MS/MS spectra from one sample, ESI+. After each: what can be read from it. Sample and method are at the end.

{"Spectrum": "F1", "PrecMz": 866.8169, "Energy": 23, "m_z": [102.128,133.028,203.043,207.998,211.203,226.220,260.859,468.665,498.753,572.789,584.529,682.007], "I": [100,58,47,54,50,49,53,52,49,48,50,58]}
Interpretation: Best ion formula, uncertain: C54H108NO6+. Eluted at 704 s.

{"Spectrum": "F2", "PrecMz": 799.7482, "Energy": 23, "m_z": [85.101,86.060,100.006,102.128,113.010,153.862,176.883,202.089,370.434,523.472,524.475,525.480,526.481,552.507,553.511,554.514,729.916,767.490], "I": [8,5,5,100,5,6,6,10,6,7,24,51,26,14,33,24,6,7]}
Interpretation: Best ion formula, uncertain: C48H99N2O6+. Another ion of the same compound would help confirm this. The spectrum may be mixed. Eluted at 706 s.

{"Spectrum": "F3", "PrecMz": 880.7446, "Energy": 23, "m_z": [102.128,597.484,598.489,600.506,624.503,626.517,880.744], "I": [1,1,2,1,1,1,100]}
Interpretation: Best ion formula, uncertain: C55H100NaO6+. The selected precursor is its M+1 isotope peak. Eluted at 720 s.

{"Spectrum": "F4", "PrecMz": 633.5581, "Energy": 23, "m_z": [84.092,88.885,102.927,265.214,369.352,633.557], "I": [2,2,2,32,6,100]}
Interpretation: Formula candidates: C42H74NaO2+ 0.11. Eluted at 722 s.

{"Spectrum": "F5", "PrecMz": 929.7565, "Energy": 23, "m_z": [139.152,149.184,208.096,647.500,673.516,929.756], "I": [1,1,1,3,2,100], "label": ["","","","C41H68NaO4+","C43H70NaO4+","C59H102NaO6+ precursor"]}
Interpretation: Ion C59H102NaO6+, likely [M+Na]+ of C59H102O6; structure open. Likely class: Glycerolipids. This scan alone may not settle the call. (p = 0.91). Eluted at 727 s.

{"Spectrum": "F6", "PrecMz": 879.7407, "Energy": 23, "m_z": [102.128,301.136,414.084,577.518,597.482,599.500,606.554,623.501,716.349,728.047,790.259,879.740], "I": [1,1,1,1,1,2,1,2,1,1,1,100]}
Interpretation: Best ion formula, uncertain: C55H100NaO6+. This scan alone may not settle the call. Eluted at 731 s.

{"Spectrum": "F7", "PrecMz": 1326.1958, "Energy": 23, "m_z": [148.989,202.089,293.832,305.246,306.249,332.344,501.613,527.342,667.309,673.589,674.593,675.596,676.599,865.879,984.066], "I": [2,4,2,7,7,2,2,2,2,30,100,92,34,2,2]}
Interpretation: Best ion formula, uncertain: C90H156NaO4+. The selected precursor is its M+2 isotope peak. Eluted at 742 s.

{"Spectrum": "F8", "PrecMz": 905.8260, "Energy": 23, "m_z": [173.876,229.287,266.256,299.062,355.069,429.088,578.518,603.531,604.538,605.541,606.544,607.551,623.500,625.517], "I": [2,2,3,3,6,7,3,14,59,100,70,4,3,3], "label": ["","","","","","","","C34H71N2O6+","","","C38H72NO4+","","",""]}
Interpretation: Best ion formula, uncertain: C56H109N2O6+. Another ion of the same compound would help confirm this. (p = 0.88). Eluted at 745 s.

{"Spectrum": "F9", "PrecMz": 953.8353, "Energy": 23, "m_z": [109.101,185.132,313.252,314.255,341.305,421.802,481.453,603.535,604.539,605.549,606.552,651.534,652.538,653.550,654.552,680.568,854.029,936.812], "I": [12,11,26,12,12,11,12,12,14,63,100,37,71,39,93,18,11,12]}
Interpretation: Composition C61H110NO6+; not identified further. The selected precursor is its M+1 isotope peak. Eluted at 749 s.

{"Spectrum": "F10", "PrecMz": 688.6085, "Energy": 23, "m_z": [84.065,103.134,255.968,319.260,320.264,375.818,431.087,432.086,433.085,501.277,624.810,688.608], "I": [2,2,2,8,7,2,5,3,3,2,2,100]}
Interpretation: Best ion formula, uncertain: C46H80NaO2+. The selected precursor is its M+1 isotope peak. Eluted at 754 s.

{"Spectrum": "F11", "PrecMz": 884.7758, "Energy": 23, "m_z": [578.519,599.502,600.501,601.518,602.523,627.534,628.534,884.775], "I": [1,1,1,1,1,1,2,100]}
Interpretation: Composition C55H104NaO6+; not identified further. The selected precursor is its M+1 isotope peak. Eluted at 759 s.

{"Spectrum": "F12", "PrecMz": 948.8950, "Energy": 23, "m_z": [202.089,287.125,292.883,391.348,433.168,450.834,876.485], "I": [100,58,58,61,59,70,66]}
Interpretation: Best ion formula, uncertain: C60H118NO6+. Much of the strong signal is not assigned to this ion. Eluted at 786 s.

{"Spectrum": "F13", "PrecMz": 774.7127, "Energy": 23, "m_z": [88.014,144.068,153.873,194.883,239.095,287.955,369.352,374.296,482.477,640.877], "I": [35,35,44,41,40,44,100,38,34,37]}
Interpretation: Best ion formula, uncertain: C53H92NO2+. This scan alone may not settle the call. Eluted at 792 s.

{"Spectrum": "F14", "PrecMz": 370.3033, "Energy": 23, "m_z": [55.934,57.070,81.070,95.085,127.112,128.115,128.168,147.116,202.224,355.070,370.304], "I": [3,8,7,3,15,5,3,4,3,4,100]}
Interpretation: Best ion formula, uncertain: C22H41O4+. The spectrum may be mixed. Eluted at 800 s.

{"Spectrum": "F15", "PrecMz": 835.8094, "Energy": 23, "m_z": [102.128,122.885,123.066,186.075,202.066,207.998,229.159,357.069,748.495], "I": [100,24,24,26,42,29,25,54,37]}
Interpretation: No annotation. Eluted at 803 s.

{"Spectrum": "F16", "PrecMz": 781.6836, "Energy": 23, "m_z": [102.053,193.821,222.227,315.746,413.339,464.139,477.473,590.763,781.683], "I": [1,1,1,1,11,1,1,1,100], "label": ["","","","","C26H46NaO2+","","","","C53H90NaO2+ precursor"]}
Interpretation: Tentatively the lipid CE 26:3 (C53H90O2, [M+Na]+). Another ion of the same compound would help confirm this. (p = 0.69). Eluted at 811 s.

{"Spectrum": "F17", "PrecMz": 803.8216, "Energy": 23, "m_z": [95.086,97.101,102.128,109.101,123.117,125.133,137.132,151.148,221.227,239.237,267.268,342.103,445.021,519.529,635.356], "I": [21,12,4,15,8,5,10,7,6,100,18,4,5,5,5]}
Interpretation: No annotation. Eluted at 842 s.

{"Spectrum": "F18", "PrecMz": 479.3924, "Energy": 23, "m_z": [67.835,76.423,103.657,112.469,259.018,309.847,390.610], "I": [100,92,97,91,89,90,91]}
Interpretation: Best ion formula, uncertain: C29H52NO4+. The selected precursor is its M+1 isotope peak. The spectrum may be mixed. Eluted at 845 s.

{"Spectrum": "F19", "PrecMz": 572.4373, "Energy": 23, "m_z": [89.060,133.086,223.222,239.972,285.029,377.416,394.406,415.255,469.449,516.199,555.409], "I": [100,89,31,30,36,31,33,35,39,34,64], "label": ["C4H9O2+","C6H13O3+","","","","","","C18H39O10+ (loss of C10H23N)","","","C28H59O10+ (loss of NH3)"]}
Interpretation: Ion C28H62NO10+, likely [M+NH4]+ of C28H58O10; structure open. Likely class: Organooxygen compounds. This scan alone may not settle the call. (p = 0.90). Eluted at 846 s.
Structure candidates for C28H58O10 [M+NH4]+, most likely first: CCCCCCCCCCOCCOCCOCCOCCOCCOCCOCCOCCOCCO 0.37; CC(C)CCCCCCCOCCOCCOCCOCCOCCOCCOCCOCCOCCO 0.03; other 0.60

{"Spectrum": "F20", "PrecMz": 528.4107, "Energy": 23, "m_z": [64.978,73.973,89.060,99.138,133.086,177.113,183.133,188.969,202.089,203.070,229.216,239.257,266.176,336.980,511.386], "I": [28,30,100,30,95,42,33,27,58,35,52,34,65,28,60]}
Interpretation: Best ion formula, uncertain: C26H58NO9+. Eluted at 866 s.

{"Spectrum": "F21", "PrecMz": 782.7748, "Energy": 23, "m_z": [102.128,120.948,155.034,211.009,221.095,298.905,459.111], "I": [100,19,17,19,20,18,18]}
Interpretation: Best ion formula, uncertain: C53H100NO2+. Eluted at 873 s.

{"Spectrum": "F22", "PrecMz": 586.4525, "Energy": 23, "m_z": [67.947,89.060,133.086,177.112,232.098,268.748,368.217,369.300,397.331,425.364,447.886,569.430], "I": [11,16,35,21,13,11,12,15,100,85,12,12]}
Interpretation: Best ion formula, uncertain: C29H64NO10+. This spectrum alone may not be enough to confirm it. The spectrum may be mixed. Eluted at 899 s.

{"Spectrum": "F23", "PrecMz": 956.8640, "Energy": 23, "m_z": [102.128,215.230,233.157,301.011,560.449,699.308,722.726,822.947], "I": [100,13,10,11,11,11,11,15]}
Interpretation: Best ion formula, uncertain: C61H114NO6+. (p = 0.74). Eluted at 933 s.

{"Spectrum": "F24", "PrecMz": 670.5980, "Energy": 23, "m_z": [85.101,102.128,105.962,150.008,245.099,269.277,306.306,324.375,397.333,425.365,453.395,481.425,483.561,509.457,562.663,662.613], "I": [18,100,14,14,14,15,16,15,18,17,34,72,16,43,16,17], "label": ["C6H13+","","","","","","","","","","","C30H57O4+ (loss of C10H23NO2)","","C32H61O4+ (loss of C8H19NO2)","",""]}
Interpretation: Composition C40H80NO6+; not identified further. Likely class: Glycerolipids. This scan alone may not settle the call. (p = 0.97). Eluted at 964 s.

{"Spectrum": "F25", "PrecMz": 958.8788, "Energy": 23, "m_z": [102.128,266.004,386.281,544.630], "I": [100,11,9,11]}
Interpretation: Best ion formula, uncertain: C61H116NO6+. (p = 0.81). Eluted at 972 s.

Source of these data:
Organism or sample type: Homo sapiens
Mass spectrometer: Thermo Orbitrap Exploris 240
Preparation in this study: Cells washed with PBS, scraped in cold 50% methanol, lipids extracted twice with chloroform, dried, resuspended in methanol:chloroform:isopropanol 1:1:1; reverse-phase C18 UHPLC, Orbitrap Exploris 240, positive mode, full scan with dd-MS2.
Treatment: HCMV infection (TB40/E-GFP)
Strain: HFF-hTERT fibroblasts
Material: cultured fibroblast cells
Time: 24 hours post infection
Title: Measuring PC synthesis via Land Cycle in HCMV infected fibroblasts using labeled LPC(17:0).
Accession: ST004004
